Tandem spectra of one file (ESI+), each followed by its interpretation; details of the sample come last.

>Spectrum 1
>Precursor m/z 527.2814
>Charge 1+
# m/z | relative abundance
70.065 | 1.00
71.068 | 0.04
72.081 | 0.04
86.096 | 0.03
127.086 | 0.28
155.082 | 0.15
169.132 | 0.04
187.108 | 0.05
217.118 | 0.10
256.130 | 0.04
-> Tentative composition C23H39N6O8+. Retention 7.3 min. CE 50.
Fragment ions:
  m/z 70.065 C4H8N+
  m/z 72.081 C4H10N+
  m/z 127.086 C6H11N2O+
  m/z 155.082 C7H11N2O2+
  m/z 187.108 C8H15N2O3+
  m/z 217.118 C9H17N2O4+

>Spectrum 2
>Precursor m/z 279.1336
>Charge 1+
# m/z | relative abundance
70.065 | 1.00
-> Ion C14H19N2O4+, likely [M+H]+ of C14H18N2O4; structure open. Class: Carboxylic acids and derivatives. Retention 7.3 min. CE 50.
Fragment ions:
  m/z 70.065 C4H8N+
Ranked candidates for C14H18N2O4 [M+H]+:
  prolyltyrosine, O=C(O)C(Cc1ccc(O)cc1)NC(=O)C1CCCN1 (0.11)
  none of these (0.89)

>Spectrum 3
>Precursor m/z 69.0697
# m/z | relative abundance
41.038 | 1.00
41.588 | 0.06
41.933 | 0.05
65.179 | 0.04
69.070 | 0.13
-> The ion is C5H9+. This scan alone may not settle the call. Retention 7.3 min. CE 50.
Fragment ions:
  m/z 41.038 C3H5+ loss of C2H4
  m/z 69.070 C5H9+ precursor

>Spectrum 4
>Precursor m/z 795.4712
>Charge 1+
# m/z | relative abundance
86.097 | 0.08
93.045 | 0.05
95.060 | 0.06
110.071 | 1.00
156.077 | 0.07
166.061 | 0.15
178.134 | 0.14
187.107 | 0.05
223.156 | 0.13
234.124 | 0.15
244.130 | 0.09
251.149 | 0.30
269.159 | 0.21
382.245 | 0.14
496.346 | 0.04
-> By mass alone: 156.077 C6H10N3O2+, 110.071 C5H8N3+, 95.060 C5H7N2+, 86.097 C5H12N+. No formula scored well. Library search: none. Retention 7.3 min. CE 50.

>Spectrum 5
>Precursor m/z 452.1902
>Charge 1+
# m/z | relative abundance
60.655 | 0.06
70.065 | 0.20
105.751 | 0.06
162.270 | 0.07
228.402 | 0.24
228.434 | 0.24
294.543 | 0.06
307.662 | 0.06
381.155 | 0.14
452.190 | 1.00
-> The ion is C18H31KN5O6+. This ion alone may not settle the call. Retention 7.3 min. CE 50.

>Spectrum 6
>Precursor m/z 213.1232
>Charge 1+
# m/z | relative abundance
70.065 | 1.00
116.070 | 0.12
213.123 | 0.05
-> [M+H]+ of C10H16N2O3; a weak lead is Pro-Pro, O=C(O)C1CCCN1C(=O)C1CCCN1 or something close to it. Class: Carboxylic acids and derivatives. Retention 7.3 min. CE 50.
Fragment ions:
  m/z 70.065 C4H8N+
  m/z 116.070 C5H10NO2+ loss of C5H7NO
  m/z 213.123 C10H17N2O3+ precursor
Ranked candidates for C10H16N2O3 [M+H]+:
  Pro-Pro, O=C(O)C1CCCN1C(=O)C1CCCN1 (0.60)
  none of these (0.40)

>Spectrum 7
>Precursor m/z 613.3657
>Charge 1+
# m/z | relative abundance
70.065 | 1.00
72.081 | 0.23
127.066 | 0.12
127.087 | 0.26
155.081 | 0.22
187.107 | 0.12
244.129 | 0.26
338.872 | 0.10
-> By mass alone: 155.081 C7H11N2O2+, 127.087 C6H11N2O+, 72.081 C4H10N+, 70.065 C4H8N+. Candidate ion formulas, none certain: C27H49N8O8+ (84% of fragment height). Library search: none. Retention 7.3 min. CE 50.

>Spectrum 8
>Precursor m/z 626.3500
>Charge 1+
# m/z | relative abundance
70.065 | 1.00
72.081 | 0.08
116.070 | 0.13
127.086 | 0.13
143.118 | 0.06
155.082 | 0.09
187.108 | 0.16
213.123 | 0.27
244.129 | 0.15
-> By mass alone: 155.082 C7H11N2O2+, 143.118 C7H15N2O+, 127.086 C6H11N2O+, 116.070 C5H10NO2+, 72.081 C4H10N+, 70.065 C4H8N+. Candidate ion formulas, none certain: C28H48N7O9+ (87% of fragment height). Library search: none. Retention 7.3 min. CE 50.

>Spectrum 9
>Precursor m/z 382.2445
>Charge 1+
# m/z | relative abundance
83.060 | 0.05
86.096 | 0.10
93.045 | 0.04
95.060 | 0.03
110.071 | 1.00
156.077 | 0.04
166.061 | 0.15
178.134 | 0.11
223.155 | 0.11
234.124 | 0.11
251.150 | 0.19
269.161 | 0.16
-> [M+H]+ of C18H31N5O4; a weak lead is CCC(C)C(N)C(=O)NC(Cc1cnc[nH]1)C(=O)NC(CC(C)C)C(=O)O or something close to it. Class: Polypeptides. Retention 7.3 min. CE 50.
Fragment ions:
  m/z 83.060 C4H7N2+
  m/z 86.096 C5H12N+
  m/z 110.071 C5H8N3+
  m/z 166.061 C7H8N3O2+
  m/z 178.134 C10H16N3+
  m/z 223.155 C11H19N4O+
  m/z 234.124 C12H16N3O2+
  m/z 251.150 C12H19N4O2+
  m/z 269.161 C12H21N4O3+
Ranked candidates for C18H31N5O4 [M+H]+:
  CC(C)CC(N)C(=O)NC(Cc1cnc[nH]1)C(=O)NC(CC(C)C)C(=O)O (0.15)
  CCC(C)C(NC(=O)C(Cc1cnc[nH]1)NC(=O)C(N)CC(C)C)C(=O)O (0.09)
  CCC(C)C(N)C(=O)NC(Cc1cnc[nH]1)C(=O)NC(CC(C)C)C(=O)O (0.05)
  CCC(C)C(N)C(=O)NC(Cc1cnc[nH]1)C(=O)NC(C(=O)O)C(C)CC (0.04)
  none of these (0.67)

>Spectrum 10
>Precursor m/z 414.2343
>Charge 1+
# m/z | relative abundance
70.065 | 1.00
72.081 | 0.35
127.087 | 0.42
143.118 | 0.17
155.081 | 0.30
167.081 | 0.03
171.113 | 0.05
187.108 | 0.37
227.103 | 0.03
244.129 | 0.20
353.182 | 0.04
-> [M+H]+ of C18H31N5O6; a weak lead is CC(N)C(=O)NC(C(=O)NCC(=O)N1CCCC1C(=O)NC(C)C(=O)O)C(C)C or something close to it. Retention 7.3 min. CE 50.
Fragment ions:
  m/z 70.065 C4H8N+
  m/z 72.081 C4H10N+
  m/z 127.087 C6H11N2O+
  m/z 143.118 C7H15N2O+
  m/z 155.081 C7H11N2O2+
  m/z 171.113 C8H15N2O2+
  m/z 187.108 C8H15N2O3+
  m/z 244.129 C10H18N3O4+
  m/z 353.182 C16H25N4O5+ loss of C2H7NO
Ranked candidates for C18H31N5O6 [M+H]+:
  CC(N)C(=O)NC(C(=O)NCC(=O)N1CCCC1C(=O)NC(C)C(=O)O)C(C)C (0.39)
  CC(NC(=O)C1CCCN1C(=O)CNC(=O)C(C)NC(=O)C(N)C(C)C)C(=O)O (in silico) (0.03)
  none of these (0.58)

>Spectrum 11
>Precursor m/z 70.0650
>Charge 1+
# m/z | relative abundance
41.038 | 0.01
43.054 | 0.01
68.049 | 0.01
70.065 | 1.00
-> The ion is C4H8N+. Possibly formed in the source. Retention 7.3 min. CE 50.
Fragment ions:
  m/z 41.038 C3H5+ loss of CH3N
  m/z 43.054 C3H7+ loss of HCN
  m/z 70.065 C4H8N+ precursor

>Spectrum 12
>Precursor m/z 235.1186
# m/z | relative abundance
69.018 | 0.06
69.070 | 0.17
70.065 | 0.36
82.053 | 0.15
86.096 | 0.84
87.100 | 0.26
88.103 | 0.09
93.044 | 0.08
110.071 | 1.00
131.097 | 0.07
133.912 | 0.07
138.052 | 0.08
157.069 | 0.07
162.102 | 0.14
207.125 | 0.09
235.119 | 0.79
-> Tentatively Cyclo(his-pro), O=C1C(Cc2cnc[nH]2)N=C(O)C2CCCN12 (C11H14N4O2, [M+H]+). Class: Carboxylic acids and derivatives. Retention 7.3 min. CE 50.
Fragment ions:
  m/z 69.070 C5H9+
  m/z 70.065 C4H8N+
  m/z 86.096 C5H12N+
  m/z 93.044 C5H5N2+
  m/z 110.071 C5H8N3+
  m/z 162.102 C9H12N3+ loss of C2H3NO2
  m/z 235.119 C11H15N4O2+ precursor
Ranked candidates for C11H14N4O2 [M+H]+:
  Cyclo(his-pro), O=C1C(Cc2cnc[nH]2)N=C(O)C2CCCN12 (0.55)
  none of these (0.45)

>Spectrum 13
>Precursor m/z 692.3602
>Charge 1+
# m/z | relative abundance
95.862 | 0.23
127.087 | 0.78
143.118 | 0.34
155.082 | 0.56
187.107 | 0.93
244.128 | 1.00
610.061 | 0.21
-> [2M+NH4]+ of C16H23N3O5; a weak lead is Gly-Val-Tyr, CC(C)C(NC(=O)CN)C(=O)NC(Cc1ccc(O)cc1)C(=O)O or something close to it. This ion alone may not settle the call. Retention 7.3 min. CE 50.
Fragment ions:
  m/z 127.087 C6H11N2O+
  m/z 143.118 C7H15N2O+
  m/z 155.082 C7H11N2O2+
  m/z 187.107 C8H15N2O3+

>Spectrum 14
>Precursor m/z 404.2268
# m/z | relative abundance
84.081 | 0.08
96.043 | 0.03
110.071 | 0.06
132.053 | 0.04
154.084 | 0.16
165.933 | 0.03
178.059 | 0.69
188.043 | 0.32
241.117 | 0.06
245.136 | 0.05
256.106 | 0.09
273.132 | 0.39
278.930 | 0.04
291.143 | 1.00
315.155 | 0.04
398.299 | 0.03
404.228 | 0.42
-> [M+Na]+ of C18H31N5O4; a weak lead is CCC(C)C(NC(=O)C(Cc1cnc[nH]1)NC(=O)C(N)CC(C)C)C(=O)O or something close to it. Class: Polypeptides. Retention 7.3 min. CE 50.
Fragment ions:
  m/z 84.081 C5H10N+
  m/z 110.071 C5H8N3+
  m/z 132.053 C5H7N3Na+
  m/z 154.084 C6H13NNaO2+
  m/z 178.059 C6H9N3NaO2+
  m/z 188.043 C7H7N3NaO2+
  m/z 241.117 C11H17N2O4+
  m/z 245.136 C11H18N4NaO+
  m/z 256.106 C12H15N3NaO2+
  m/z 273.132 C12H18N4NaO2+
  m/z 291.143 C12H20N4NaO3+
  m/z 404.228 C18H31N5NaO4+ precursor

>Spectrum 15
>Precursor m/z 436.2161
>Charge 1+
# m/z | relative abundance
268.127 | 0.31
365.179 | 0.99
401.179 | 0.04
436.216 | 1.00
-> [M+Na]+ of C18H31N5O6; a weak lead is CC(N)C(=O)NC(C(=O)NCC(=O)N1CCCC1C(=O)NC(C)C(=O)O)C(C)C or something close to it. Retention 7.3 min. CE 50.
Fragment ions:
  m/z 268.127 C10H19N3NaO4+
  m/z 365.179 C15H26N4NaO5+ loss of C3H5NO
  m/z 436.216 C18H31N5NaO6+ precursor
Ranked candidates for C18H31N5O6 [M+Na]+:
  CC(N)C(=O)NC(C(=O)NCC(=O)N1CCCC1C(=O)NC(C)C(=O)O)C(C)C (0.26)
  none of these (0.74)

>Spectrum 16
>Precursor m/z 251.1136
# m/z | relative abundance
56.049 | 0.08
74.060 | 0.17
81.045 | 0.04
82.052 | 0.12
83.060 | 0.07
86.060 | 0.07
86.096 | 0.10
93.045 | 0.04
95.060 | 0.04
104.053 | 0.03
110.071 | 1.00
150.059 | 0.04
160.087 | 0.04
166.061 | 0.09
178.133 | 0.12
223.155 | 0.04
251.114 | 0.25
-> Ion C11H15N4O3+, likely [M+H]+ of C11H14N4O3; structure open. The spectrum may be mixed. Retention 7.3 min. CE 50.
Fragment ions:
  m/z 56.049 C3H6N+
  m/z 74.060 C3H8NO+
  m/z 83.060 C4H7N2+
  m/z 86.060 C4H8NO+
  m/z 86.096 C5H12N+
  m/z 93.045 C5H5N2+
  m/z 95.060 C5H7N2+
  m/z 110.071 C5H8N3+
  m/z 166.061 C7H8N3O2+ loss of C4H7NO
  m/z 251.114 C11H15N4O3+ precursor

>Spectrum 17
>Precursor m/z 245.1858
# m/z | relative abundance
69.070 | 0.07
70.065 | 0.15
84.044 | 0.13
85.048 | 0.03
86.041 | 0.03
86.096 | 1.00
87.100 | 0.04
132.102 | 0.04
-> [M+H]+ of C12H24N2O3; a weak lead is H-Leu-Ile-OH, CCC(C)C(NC(=O)C(N)CC(C)C)C(=O)O or something close to it. Class: Carboxylic acids and derivatives. Retention 7.3 min. CE 50.
Fragment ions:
  m/z 69.070 C5H9+
  m/z 70.065 C4H8N+
  m/z 84.044 C4H6NO+
  m/z 86.096 C5H12N+

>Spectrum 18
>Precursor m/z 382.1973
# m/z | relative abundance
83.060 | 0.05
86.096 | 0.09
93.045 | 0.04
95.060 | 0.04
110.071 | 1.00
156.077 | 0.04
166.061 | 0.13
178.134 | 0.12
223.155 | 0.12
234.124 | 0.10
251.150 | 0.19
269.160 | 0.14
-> Ion C18H28N3O6+, likely [M+H]+ of C18H27N3O6; structure open. This scan alone may not settle the call. The spectrum may be mixed. Retention 7.3 min. CE 50.
Fragment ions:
  m/z 83.060 C4H7N2+
  m/z 86.096 C5H12N+
  m/z 93.045 C5H5N2+
  m/z 110.071 C5H8N3+
  m/z 156.077 C6H10N3O2+
  m/z 166.061 C7H8N3O2+
  m/z 178.134 C10H16N3+
  m/z 234.124 C12H16N3O2+
Ranked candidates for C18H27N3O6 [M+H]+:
  Thr-Val-Tyr, CC(C)C(NC(=O)C(N)C(C)O)C(=O)NC(Cc1ccc(O)cc1)C(=O)O (0.47)
  Val-Thr-Tyr, CC(C)C(N)C(=O)NC(C(=O)NC(Cc1ccc(O)cc1)C(=O)O)C(C)O (0.04)
  none of these (0.49)

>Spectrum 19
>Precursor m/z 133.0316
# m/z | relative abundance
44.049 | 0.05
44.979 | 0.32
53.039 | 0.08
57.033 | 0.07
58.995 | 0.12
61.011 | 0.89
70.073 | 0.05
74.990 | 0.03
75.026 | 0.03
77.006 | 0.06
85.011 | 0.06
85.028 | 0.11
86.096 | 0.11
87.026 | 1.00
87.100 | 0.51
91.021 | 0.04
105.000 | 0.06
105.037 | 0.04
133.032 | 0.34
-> Precursor loses CH2O2 to 87.026, CH4S to 85.028. By mass alone: 85.028 C4H5O2+, 57.033 C3H5O+, 53.039 C4H5+. No formula scored well. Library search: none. Retention 7.3 min. CE 50.

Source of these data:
Mass spectrometer: Thermo Orbitrap Exploris 240
Run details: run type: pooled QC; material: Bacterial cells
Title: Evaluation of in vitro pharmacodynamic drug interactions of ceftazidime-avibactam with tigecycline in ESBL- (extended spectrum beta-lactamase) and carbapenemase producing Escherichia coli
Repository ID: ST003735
